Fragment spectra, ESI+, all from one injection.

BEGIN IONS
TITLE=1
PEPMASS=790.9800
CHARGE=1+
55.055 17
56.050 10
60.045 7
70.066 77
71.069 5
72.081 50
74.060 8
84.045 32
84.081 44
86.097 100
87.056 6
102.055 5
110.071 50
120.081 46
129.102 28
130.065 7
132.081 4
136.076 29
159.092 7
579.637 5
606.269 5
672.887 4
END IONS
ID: Low-mass fragments fit 159.092 C10H11N2+, 136.076 C8H10NO+, 130.065 C9H8N+, 129.102 C6H13N2O+, 120.081 C8H10N+, 110.071 C5H8N3+, 102.055 C4H8NO2+, 87.056 C3H7N2O+, 86.097 C5H12N+, 84.081 C5H10N+, 84.045 C4H6NO+, 74.060 C3H8NO+, 72.081 C4H10N+, 70.066 C4H8N+, 60.045 C2H6NO+, 56.050 C3H6N+, 55.055 C4H7+. Formula: undetermined. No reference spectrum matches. It comes off at 4.7 min.

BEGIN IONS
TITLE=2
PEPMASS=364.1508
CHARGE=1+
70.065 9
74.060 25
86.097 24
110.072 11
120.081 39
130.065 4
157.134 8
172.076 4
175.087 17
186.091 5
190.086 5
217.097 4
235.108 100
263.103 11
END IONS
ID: Best ion formula, uncertain: C17H22N3O6+. This ion alone may not settle the call. Estimated probability 0.51. It comes off at 2.5 min.
Peak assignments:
- 70.065 C4H8N+
- 74.060 C3H8NO+
- 86.097 C5H12N+
- 110.072 C5H8N3+
- 120.081 C8H10N+
- 130.065 C9H8N+
- 157.134 C8H17N2O+
- 172.076 C11H10NO+ (loss of C6H12N2O5)
- 175.087 C10H11N2O+ (loss of C7H11NO5)
- 186.091 C12H12NO+ (loss of C5H10N2O5)
- 190.086 C11H12NO2+ (loss of C6H10N2O4)
- 217.097 C12H13N2O2+ (loss of C5H9NO4)
- 235.108 C12H15N2O3+ (loss of C5H7NO3)
- 263.103 C13H15N2O4+ (loss of C4H7NO2)

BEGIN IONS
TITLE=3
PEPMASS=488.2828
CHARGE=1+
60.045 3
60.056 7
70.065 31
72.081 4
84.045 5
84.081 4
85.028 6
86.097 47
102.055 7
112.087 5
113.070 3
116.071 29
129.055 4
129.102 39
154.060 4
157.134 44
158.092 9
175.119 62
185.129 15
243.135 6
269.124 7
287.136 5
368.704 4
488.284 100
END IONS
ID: C20H38N7O7+; most likely C20H37N7O7 as [M+H]+. No structure assigned. A better scan would help confirm this. Estimated probability 0.90. It comes off at 0.4 min.
Peak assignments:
- 60.045 C2H6NO+
- 70.065 C4H8N+
- 72.081 C4H10N+
- 84.045 C4H6NO+
- 84.081 C5H10N+
- 85.028 C4H5O2+
- 86.097 C5H12N+
- 102.055 C4H8NO2+
- 112.087 C5H10N3+
- 116.071 C5H10NO2+
- 129.055 C6H9O3+
- 129.102 C6H13N2O+
- 157.134 C8H17N2O+
- 158.092 C6H12N3O2+
- 175.119 C6H15N4O2+
- 185.129 C9H17N2O2+
- 287.136 C11H19N4O5+
- 488.284 C20H38N7O7+ precursor

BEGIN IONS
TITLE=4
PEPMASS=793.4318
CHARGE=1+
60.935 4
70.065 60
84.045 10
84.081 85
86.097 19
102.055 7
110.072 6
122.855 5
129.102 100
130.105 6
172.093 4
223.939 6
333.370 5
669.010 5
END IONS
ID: Low-mass fragments fit 129.102 C6H13N2O+, 102.055 C4H8NO2+, 86.097 C5H12N+, 84.081 C5H10N+, 84.045 C4H6NO+, 70.065 C4H8N+. Formula: undetermined. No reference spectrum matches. It comes off at 2.7 min.

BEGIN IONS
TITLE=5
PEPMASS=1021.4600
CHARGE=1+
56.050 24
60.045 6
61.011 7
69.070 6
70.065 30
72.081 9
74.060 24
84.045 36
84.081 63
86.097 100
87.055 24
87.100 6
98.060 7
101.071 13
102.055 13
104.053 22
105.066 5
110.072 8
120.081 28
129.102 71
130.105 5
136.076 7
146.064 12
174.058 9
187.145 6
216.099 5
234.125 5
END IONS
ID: Low-mass fragments fit 136.076 C8H10NO+, 129.102 C6H13N2O+, 120.081 C8H10N+, 105.066 C3H9N2O2+, 102.055 C4H8NO2+, 101.071 C4H9N2O+, 98.060 C5H8NO+, 87.055 C3H7N2O+, 86.097 C5H12N+, 84.081 C5H10N+, 84.045 C4H6NO+, 74.060 C3H8NO+, 72.081 C4H10N+, 70.065 C4H8N+, 69.070 C5H9+, 60.045 C2H6NO+, 56.050 C3H6N+. Formula: undetermined. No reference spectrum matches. It comes off at 4.2 min.

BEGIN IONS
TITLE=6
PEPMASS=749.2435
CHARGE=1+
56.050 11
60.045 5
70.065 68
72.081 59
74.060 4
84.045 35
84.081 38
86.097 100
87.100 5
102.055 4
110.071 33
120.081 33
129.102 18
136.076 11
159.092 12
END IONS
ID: Low-mass fragments fit 159.092 C10H11N2+, 136.076 C8H10NO+, 129.102 C6H13N2O+, 120.081 C8H10N+, 110.071 C5H8N3+, 86.097 C5H12N+, 84.081 C5H10N+, 84.045 C4H6NO+, 72.081 C4H10N+, 70.065 C4H8N+, 60.045 C2H6NO+, 56.050 C3H6N+. Formula: undetermined. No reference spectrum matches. It comes off at 4.8 min.

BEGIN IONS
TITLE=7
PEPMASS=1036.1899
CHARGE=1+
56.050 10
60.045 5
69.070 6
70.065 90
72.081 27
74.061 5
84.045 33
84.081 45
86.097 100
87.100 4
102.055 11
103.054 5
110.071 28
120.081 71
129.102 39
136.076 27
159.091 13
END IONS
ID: Low-mass fragments fit 159.091 C10H11N2+, 120.081 C8H10N+, 110.071 C5H8N3+, 103.054 C8H7+, 102.055 C4H8NO2+, 86.097 C5H12N+, 84.081 C5H10N+, 84.045 C4H6NO+, 74.061 C3H8NO+, 72.081 C4H10N+, 70.065 C4H8N+, 69.070 C5H9+, 56.050 C3H6N+. Formula: undetermined. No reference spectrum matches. It comes off at 4.5 min.

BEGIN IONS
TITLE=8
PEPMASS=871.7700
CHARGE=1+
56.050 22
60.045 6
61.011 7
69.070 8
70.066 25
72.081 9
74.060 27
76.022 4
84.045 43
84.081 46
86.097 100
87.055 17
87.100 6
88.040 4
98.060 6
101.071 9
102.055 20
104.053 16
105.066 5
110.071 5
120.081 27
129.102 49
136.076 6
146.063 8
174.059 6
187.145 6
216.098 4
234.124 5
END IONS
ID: Low-mass fragments fit 136.076 C8H10NO+, 129.102 C6H13N2O+, 120.081 C8H10N+, 110.071 C5H8N3+, 105.066 C3H9N2O2+, 102.055 C4H8NO2+, 101.071 C4H9N2O+, 98.060 C5H8NO+, 87.055 C3H7N2O+, 86.097 C5H12N+, 84.081 C5H10N+, 84.045 C4H6NO+, 74.060 C3H8NO+, 72.081 C4H10N+, 70.066 C4H8N+, 69.070 C5H9+, 60.045 C2H6NO+, 56.050 C3H6N+. Formula: undetermined. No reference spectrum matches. It comes off at 4.0 min.

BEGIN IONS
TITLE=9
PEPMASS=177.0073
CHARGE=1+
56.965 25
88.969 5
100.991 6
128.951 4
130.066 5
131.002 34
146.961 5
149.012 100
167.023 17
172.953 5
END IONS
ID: Likely metal adduct ion. Estimated probability 0.88. It comes off at 1.7 min.

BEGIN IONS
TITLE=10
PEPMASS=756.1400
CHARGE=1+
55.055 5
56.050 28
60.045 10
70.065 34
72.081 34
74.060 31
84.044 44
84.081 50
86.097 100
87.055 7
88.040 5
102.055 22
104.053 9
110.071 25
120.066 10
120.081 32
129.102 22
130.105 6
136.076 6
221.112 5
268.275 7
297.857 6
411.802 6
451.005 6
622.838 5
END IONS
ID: Low-mass fragments fit 136.076 C8H10NO+, 129.102 C6H13N2O+, 120.081 C8H10N+, 120.066 C4H10NO3+, 110.071 C5H8N3+, 102.055 C4H8NO2+, 87.055 C3H7N2O+, 86.097 C5H12N+, 84.081 C5H10N+, 84.044 C4H6NO+, 74.060 C3H8NO+, 72.081 C4H10N+, 70.065 C4H8N+, 60.045 C2H6NO+, 56.050 C3H6N+. Formula: undetermined. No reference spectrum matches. It comes off at 4.3 min.

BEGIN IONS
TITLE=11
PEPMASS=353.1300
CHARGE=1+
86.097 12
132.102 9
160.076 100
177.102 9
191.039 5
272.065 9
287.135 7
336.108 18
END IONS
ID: Low-mass fragments fit 132.102 C6H14NO2+, 86.097 C5H12N+. Tentative formulas, best first: C11H21N4O9+ (score 0.13, explains 78%). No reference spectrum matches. It comes off at 0.4 min.

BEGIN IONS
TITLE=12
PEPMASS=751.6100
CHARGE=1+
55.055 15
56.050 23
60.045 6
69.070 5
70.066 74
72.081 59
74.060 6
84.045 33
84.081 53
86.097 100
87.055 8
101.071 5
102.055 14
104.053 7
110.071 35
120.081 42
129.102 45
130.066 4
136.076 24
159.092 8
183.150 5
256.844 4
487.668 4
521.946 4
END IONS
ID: Low-mass fragments fit 159.092 C10H11N2+, 136.076 C8H10NO+, 120.081 C8H10N+, 110.071 C5H8N3+, 102.055 C4H8NO2+, 101.071 C4H9N2O+, 87.055 C3H7N2O+, 86.097 C5H12N+, 84.081 C5H10N+, 84.045 C4H6NO+, 74.060 C3H8NO+, 72.081 C4H10N+, 70.066 C4H8N+, 60.045 C2H6NO+, 56.050 C3H6N+, 55.055 C4H7+. Formula: undetermined. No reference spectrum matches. It comes off at 4.9 min.

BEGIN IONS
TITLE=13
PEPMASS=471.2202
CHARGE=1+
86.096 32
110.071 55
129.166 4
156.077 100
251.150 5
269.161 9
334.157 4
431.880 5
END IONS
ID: C19H31N6O8+; most likely C19H30N6O8 as [M+H]+. No structure assigned. Likely class: Polypeptides. Estimated probability 0.87. It comes off at 2.0 min.
Peak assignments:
- 86.096 C5H12N+
- 110.071 C5H8N3+
- 156.077 C6H10N3O2+
Chance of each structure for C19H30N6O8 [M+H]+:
- CC(C)CC(NC(=O)C(CC(=O)O)NC(=O)C(N)CO)C(=O)NC(Cc1cnc[nH]1)C(=O)O (in silico): 0.05
- CCC(C)C(NC(=O)C(CC(=O)O)NC(=O)C(N)CO)C(=O)NC(Cc1cnc[nH]1)C(=O)O (in silico): 0.05
- something else: 0.90

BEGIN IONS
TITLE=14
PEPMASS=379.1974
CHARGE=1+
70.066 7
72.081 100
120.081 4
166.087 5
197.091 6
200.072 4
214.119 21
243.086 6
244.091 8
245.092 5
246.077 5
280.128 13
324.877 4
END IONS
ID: [M+H]+ of C18H26N4O5; probably Val-Asn-Phe, CC(C)C(N)C(=O)NC(CC(N)=O)C(=O)NC(Cc1ccccc1)C(=O)O or a near isomer. Likely class: Polypeptides. Estimated probability 0.73. It comes off at 2.5 min.
Peak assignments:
- 70.066 C4H8N+
- 72.081 C4H10N+
- 120.081 C8H10N+
- 166.087 C9H12NO2+
- 197.091 C9H13N2O3+ (loss of C9H14N2O2)
- 200.072 C12H10NO2+ (loss of C6H17N3O3)
- 214.119 C9H16N3O3+ (loss of C9H11NO2)
- 245.092 C13H13N2O3+ (loss of C5H14N2O2)
- 246.077 C13H12NO4+ (loss of C5H15N3O)
- 280.128 C13H18N3O4+ (loss of C5H9NO)
Chance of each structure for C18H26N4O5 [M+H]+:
- Val-Asn-Phe, CC(C)C(N)C(=O)NC(CC(N)=O)C(=O)NC(Cc1ccccc1)C(=O)O: 0.73
- something else: 0.27

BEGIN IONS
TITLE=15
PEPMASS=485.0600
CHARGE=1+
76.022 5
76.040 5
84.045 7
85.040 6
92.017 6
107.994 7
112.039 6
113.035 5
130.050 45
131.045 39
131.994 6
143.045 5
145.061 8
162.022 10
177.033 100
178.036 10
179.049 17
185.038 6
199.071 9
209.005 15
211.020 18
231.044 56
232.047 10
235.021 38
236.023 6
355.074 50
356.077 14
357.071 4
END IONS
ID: Low-mass fragments fit 145.061 C5H9N2O3+, 130.050 C5H8NO3+, 113.035 C4H5N2O2+, 112.039 C5H6NO2+, 85.040 C3H5N2O+, 84.045 C4H6NO+. Formula: undetermined. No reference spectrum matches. It comes off at 0.3 min.

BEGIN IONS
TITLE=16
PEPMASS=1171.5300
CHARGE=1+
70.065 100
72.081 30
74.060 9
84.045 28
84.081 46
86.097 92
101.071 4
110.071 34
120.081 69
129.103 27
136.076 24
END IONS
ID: Low-mass fragments fit 136.076 C8H10NO+, 129.103 C6H13N2O+, 120.081 C8H10N+, 110.071 C5H8N3+, 86.097 C5H12N+, 84.081 C5H10N+, 84.045 C4H6NO+, 74.060 C3H8NO+, 72.081 C4H10N+, 70.065 C4H8N+. Formula: undetermined. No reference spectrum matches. It comes off at 4.6 min.

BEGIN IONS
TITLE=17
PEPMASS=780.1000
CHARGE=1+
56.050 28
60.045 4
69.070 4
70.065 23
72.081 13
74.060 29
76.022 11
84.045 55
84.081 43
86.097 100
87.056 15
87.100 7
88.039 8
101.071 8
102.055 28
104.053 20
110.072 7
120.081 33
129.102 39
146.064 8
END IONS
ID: Low-mass fragments fit 129.102 C6H13N2O+, 120.081 C8H10N+, 110.072 C5H8N3+, 102.055 C4H8NO2+, 101.071 C4H9N2O+, 88.039 C3H6NO2+, 87.056 C3H7N2O+, 86.097 C5H12N+, 84.081 C5H10N+, 84.045 C4H6NO+, 74.060 C3H8NO+, 72.081 C4H10N+, 70.065 C4H8N+, 56.050 C3H6N+. Formula: undetermined. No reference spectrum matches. It comes off at 4.1 min.

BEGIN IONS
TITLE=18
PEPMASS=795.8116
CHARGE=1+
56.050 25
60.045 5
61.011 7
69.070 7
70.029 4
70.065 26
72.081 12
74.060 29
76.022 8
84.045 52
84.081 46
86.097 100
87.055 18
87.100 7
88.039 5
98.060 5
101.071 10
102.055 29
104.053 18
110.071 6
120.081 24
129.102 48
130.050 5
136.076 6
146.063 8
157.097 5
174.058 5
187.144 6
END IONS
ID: Low-mass fragments fit 136.076 C8H10NO+, 129.102 C6H13N2O+, 120.081 C8H10N+, 110.071 C5H8N3+, 102.055 C4H8NO2+, 101.071 C4H9N2O+, 98.060 C5H8NO+, 87.055 C3H7N2O+, 86.097 C5H12N+, 84.081 C5H10N+, 84.045 C4H6NO+, 74.060 C3H8NO+, 72.081 C4H10N+, 70.065 C4H8N+, 69.070 C5H9+, 60.045 C2H6NO+, 56.050 C3H6N+. Formula: undetermined. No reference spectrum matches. It comes off at 4.1 min.

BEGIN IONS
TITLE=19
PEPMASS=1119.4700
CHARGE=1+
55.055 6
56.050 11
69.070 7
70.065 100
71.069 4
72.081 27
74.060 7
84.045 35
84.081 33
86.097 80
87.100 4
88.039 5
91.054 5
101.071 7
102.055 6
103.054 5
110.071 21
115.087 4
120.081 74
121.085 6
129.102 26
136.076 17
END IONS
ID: Low-mass fragments fit 136.076 C8H10NO+, 129.102 C6H13N2O+, 120.081 C8H10N+, 110.071 C5H8N3+, 103.054 C8H7+, 102.055 C4H8NO2+, 101.071 C4H9N2O+, 86.097 C5H12N+, 84.081 C5H10N+, 84.045 C4H6NO+, 74.060 C3H8NO+, 72.081 C4H10N+, 70.065 C4H8N+, 69.070 C5H9+, 56.050 C3H6N+, 55.055 C4H7+. Formula: undetermined. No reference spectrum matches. It comes off at 4.5 min.

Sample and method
Organism or sample type: Mus musculus
Mass spectrometer: Q Exactive
Preparation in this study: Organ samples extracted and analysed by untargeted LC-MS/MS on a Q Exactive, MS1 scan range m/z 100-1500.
Material: lung
Sex: female
Dataset: ABX 3D Mouse Plates 22-28
